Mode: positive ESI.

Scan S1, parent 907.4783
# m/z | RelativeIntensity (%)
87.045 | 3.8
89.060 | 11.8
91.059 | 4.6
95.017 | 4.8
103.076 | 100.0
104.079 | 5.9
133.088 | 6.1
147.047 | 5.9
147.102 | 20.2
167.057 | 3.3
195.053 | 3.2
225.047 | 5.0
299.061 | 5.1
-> Low-mass fragments fit 103.076 C5H11O2+, 89.060 C4H9O2+. No confident formula. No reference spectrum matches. It comes off at 10.5 min.

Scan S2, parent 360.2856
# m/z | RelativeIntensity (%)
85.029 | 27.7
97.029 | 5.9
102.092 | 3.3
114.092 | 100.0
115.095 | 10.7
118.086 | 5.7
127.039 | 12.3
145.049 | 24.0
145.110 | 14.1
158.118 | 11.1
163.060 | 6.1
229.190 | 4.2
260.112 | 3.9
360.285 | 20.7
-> Candidate ion formulas, none certain: C18H38N3O4+ (score 0.70, explains 81%). If C18H38N3O4+: fragments: 158.118 C8H16NO2+, 145.049 C6H9O4+, 127.039 C6H7O3+, 118.086 C5H12NO2+, 114.092 C6H12NO+, 97.029 C5H5O2+, 85.029 C4H5O2+. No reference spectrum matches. It comes off at 0.9 min.

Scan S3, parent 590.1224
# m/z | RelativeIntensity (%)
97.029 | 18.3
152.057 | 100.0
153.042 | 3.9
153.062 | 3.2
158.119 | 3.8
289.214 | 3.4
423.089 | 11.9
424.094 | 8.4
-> [M+H]+ of C19H24N7O13P; a weak lead is Nc1nc2c(ncn2C2OC(COP(=O)(O)OCC3OC(n4ccc(=O)[nH]c4=O)C(O)C3O)C(O)C2O)c(=O)[nH]1 or something close to it. Likely class: Purine nucleotides. Estimated probability 0.51. It comes off at 0.6 min.
Candidates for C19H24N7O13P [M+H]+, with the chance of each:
- Nc1nc2c(ncn2C2OC(COP(=O)(O)OC3C(CO)OC(n4ccc(=O)[nH]c4=O)C3O)C(O)C2O)c(=O)[nH]1: 0.11
- Nc1nc2c(ncn2C2OC(CO)C(OP(=O)(O)OCC3OC(n4ccc(=O)[nH]c4=O)C(O)C3O)C2O)c(=O)[nH]1: 0.10
- Nc1nc2c(ncn2C2OC(COP(=O)(O)OCC3OC(n4ccc(=O)[nH]c4=O)C(O)C3O)C(O)C2O)c(=O)[nH]1: 0.07
- N=c1nc(O)c2ncn(C3OC(COP(=O)(O)OC4C(O)C(CO)OC4n4ccc(O)nc4=O)C(O)C3O)c2[nH]1: 0.03
- none of these: 0.69
Annotated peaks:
- 97.029 C5H5O2+

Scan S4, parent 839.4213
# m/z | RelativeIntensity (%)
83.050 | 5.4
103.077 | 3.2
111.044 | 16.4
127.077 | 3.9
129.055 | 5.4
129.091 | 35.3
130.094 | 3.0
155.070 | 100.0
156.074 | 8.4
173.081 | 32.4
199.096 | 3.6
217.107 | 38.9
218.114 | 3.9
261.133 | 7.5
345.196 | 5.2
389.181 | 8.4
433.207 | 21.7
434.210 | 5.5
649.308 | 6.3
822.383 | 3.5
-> Low-mass fragments fit 111.044 C6H7O2+, 83.050 C5H7O+. No confident formula. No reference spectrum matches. It comes off at 5.7 min.

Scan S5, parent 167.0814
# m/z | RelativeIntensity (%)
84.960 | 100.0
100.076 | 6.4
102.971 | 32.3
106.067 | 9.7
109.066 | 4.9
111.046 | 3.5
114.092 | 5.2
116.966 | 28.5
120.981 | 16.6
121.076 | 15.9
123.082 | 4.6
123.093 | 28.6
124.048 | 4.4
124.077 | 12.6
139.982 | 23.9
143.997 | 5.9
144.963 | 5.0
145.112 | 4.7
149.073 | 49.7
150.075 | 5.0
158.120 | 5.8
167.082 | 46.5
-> Ion formula C8H11N2O2+; adduct and structure open. This scan alone may not settle the call. Some main peaks are unassigned, so the spectrum may be mixed. It comes off at 2.3 min.

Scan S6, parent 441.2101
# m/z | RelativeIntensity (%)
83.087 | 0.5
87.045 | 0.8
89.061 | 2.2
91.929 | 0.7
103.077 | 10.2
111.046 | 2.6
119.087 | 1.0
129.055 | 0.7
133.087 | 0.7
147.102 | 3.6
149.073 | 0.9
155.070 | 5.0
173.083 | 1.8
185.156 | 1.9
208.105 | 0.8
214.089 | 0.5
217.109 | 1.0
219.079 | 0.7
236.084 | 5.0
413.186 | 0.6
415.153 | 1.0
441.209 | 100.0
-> Ion formula C20H34NaO9+; adduct and structure open. This ion alone may not settle the call. It comes off at 5.4 min.

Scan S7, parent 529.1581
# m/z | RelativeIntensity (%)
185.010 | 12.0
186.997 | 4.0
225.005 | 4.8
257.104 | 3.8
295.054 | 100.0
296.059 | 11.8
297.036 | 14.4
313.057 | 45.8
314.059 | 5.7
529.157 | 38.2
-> Candidate ion formulas, none certain: C27H26N2NaO8+ (score 0.12, explains 94%). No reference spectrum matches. It comes off at 1.9 min.

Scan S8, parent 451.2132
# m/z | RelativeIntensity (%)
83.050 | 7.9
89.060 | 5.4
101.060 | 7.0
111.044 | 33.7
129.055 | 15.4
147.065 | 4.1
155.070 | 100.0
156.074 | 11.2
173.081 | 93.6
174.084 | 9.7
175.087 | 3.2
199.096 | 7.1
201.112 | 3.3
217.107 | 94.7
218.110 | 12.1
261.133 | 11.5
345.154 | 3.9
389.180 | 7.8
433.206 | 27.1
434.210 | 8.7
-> Low-mass fragments fit 111.044 C6H7O2+, 101.060 C5H9O2+, 89.060 C4H9O2+, 83.050 C5H7O+. Candidate ion formulas, none certain: C24H35O6S+ (score 0.14, explains 86%); C22H29F2N4O4+ (score 0.10, explains 92%). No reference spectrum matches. It comes off at 3.8 min.

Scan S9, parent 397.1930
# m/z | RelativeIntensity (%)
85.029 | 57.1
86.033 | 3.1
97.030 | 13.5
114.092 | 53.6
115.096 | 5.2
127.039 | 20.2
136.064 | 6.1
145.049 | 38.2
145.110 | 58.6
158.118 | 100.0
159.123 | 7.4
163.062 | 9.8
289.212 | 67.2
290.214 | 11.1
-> Low-mass fragments fit 114.092 C6H12NO+, 85.029 C4H5O2+. No confident formula. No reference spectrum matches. It comes off at 0.5 min.

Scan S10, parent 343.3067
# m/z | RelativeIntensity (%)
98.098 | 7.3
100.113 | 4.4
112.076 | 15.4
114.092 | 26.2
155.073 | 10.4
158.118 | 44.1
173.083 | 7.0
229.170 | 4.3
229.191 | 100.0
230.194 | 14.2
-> Candidate ion formulas, none certain: C18H39N4O2+ (score 0.53, explains 69%). Top candidate: [M+H]+ of C18H38N4O2. If C18H39N4O2+: main product ions: 229.191 C12H25N2O2+, 158.118 C8H16NO2+, 114.092 C6H12NO+, 112.076 C6H10NO+, 100.113 C6H14N+. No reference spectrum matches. It comes off at 11.3 min.

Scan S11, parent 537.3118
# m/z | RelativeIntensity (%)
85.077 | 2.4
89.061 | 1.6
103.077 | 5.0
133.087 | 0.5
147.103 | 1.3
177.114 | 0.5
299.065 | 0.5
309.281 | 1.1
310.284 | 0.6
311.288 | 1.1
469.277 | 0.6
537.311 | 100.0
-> Best ion formula, uncertain: C31H47NaO4P+. This ion alone may not settle the call. It comes off at 8.9 min.

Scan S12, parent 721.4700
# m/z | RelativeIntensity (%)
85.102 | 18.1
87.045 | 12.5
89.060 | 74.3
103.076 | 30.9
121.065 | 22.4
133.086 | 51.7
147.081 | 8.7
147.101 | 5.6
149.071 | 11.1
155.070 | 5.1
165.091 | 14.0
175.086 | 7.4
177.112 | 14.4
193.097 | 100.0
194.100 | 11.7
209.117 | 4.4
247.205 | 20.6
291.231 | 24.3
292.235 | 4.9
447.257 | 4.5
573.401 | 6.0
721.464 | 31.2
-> Low-mass fragments fit 103.076 C5H11O2+, 89.060 C4H9O2+, 87.045 C4H7O2+, 85.102 C6H13+. Possible markers: 89.060 (polyethylene glycol unit). No confident formula. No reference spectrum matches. It comes off at 7.0 min.

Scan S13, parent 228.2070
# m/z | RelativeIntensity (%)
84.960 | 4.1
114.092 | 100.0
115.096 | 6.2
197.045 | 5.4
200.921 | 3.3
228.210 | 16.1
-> Candidate ion formulas, none certain: C12H26N3O+ (score 0.14, explains 40%). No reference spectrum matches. It comes off at 1.5 min.

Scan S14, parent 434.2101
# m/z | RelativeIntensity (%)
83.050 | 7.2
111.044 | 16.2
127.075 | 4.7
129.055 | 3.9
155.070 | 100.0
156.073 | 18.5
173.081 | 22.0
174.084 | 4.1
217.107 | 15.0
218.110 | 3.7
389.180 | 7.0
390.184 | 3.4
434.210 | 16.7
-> Low-mass fragments fit 111.044 C6H7O2+, 83.050 C5H7O+. Candidate ion formulas, none certain: C22H32N3O4S+ (score 0.24, explains 83%). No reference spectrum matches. It comes off at 4.5 min.

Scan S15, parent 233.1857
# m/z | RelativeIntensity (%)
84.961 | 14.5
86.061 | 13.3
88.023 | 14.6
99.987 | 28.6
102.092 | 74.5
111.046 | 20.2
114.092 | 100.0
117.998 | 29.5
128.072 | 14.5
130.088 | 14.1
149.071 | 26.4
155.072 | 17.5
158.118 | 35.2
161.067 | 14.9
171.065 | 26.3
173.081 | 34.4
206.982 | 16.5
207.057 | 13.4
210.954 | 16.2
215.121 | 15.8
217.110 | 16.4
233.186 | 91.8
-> C11H25N2O3+; most likely C11H24N2O3 as [M+H]+. No structure assigned. Some main peaks are unassigned, so the spectrum may be mixed. It comes off at 1.5 min.

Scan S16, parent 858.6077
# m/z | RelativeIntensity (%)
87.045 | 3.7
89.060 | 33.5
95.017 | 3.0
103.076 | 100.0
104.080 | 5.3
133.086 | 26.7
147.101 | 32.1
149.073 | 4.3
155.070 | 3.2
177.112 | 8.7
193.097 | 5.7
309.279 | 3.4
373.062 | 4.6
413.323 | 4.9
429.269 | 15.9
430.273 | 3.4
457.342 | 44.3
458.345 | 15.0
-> Low-mass fragments fit 103.076 C5H11O2+, 89.060 C4H9O2+. Possible markers: 89.060 (polyethylene glycol unit). No confident formula. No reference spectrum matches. It comes off at 8.3 min.

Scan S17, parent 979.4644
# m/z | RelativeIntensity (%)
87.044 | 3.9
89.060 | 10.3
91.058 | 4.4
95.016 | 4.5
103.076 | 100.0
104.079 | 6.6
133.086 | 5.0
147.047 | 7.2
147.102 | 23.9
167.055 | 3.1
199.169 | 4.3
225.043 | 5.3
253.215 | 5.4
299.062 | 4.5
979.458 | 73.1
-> Low-mass fragments fit 103.076 C5H11O2+, 89.060 C4H9O2+. No confident formula. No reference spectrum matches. It comes off at 9.7 min.

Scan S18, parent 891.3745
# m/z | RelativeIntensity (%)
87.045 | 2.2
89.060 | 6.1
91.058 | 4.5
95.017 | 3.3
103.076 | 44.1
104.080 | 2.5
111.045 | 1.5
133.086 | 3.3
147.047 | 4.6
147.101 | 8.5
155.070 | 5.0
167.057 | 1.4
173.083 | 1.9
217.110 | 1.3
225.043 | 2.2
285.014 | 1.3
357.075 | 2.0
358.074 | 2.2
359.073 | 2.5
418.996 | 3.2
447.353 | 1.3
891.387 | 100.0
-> Low-mass fragments fit 103.076 C5H11O2+, 89.060 C4H9O2+. No confident formula. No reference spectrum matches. It comes off at 8.5 min.

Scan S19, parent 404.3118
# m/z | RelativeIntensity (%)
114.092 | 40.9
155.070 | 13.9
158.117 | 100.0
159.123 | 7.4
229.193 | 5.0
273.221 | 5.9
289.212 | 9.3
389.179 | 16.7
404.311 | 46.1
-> Low-mass fragments fit 114.092 C6H12NO+. Candidate ion formulas, none certain: C20H42N3O5+ (score 0.23, explains 66%). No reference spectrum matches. It comes off at 1.5 min.

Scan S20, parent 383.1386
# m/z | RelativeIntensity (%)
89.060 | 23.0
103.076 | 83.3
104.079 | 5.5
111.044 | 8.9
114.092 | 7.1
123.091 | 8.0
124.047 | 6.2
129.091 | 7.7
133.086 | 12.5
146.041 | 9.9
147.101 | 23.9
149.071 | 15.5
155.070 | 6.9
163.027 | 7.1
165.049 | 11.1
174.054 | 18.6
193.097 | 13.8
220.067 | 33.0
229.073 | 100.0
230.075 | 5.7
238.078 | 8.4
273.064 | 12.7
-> Low-mass fragments fit 123.091 C7H11N2+, 111.044 C6H7O2+, 103.076 C5H11O2+, 89.060 C4H9O2+. Possible markers: 89.060 (polyethylene glycol unit). Candidate ion formulas, none certain: C16H23N4O5S+ (score 0.16, explains 89%). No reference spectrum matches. It comes off at 3.6 min.

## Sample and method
Organism or sample type: Homo sapiens
Mass spectrometer: Q Exactive
Study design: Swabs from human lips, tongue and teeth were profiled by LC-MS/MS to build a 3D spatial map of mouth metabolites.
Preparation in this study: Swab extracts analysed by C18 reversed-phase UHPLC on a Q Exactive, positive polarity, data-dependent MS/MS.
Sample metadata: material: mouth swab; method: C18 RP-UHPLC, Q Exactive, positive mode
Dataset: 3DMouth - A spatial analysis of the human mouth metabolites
